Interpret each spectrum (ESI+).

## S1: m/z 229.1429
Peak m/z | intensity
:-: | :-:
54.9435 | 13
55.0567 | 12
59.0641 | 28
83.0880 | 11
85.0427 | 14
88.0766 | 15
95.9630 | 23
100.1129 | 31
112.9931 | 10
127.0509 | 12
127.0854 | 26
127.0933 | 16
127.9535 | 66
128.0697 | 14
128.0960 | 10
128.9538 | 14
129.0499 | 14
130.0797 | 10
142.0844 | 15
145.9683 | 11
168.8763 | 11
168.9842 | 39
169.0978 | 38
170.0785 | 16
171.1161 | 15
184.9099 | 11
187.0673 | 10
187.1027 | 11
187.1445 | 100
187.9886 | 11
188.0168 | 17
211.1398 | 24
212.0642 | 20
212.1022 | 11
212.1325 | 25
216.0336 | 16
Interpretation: Ion formula probably C12H21O4+. This spectrum alone may not be enough to confirm it. Much of the strong signal is not assigned to this ion. Elutes at 0.2 min.

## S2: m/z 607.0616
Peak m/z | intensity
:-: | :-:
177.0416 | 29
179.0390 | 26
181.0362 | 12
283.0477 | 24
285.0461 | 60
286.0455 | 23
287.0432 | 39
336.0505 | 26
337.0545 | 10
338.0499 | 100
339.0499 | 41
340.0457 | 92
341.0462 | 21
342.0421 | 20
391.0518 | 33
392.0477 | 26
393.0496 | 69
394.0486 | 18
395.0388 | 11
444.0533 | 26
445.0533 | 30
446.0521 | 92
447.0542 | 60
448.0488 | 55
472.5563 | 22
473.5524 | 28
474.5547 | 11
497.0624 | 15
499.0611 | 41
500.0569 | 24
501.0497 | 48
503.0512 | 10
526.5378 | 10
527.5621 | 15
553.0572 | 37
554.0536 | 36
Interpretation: Reads as inorganic or metal-containing ion. A better scan would help confirm this. Elutes at 0.3 min.

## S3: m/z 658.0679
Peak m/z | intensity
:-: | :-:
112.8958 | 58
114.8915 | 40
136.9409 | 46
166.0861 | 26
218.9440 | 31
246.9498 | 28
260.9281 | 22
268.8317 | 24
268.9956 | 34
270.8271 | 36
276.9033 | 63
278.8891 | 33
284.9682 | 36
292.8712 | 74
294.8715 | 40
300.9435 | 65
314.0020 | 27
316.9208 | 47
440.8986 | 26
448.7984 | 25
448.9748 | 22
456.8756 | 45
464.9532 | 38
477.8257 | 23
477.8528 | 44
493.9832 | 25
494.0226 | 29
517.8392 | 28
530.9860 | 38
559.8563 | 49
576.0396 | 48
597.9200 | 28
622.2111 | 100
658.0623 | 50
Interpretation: Reads as inorganic or metal-containing ion. Elutes at 0.4 min.

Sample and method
Source: Homo sapiens
Sample: material: plasma; clinical group: scleroderma with PAH; treatment: peak exercise; method: reversed-phase LC-MS, positive mode, QTOF
Dataset: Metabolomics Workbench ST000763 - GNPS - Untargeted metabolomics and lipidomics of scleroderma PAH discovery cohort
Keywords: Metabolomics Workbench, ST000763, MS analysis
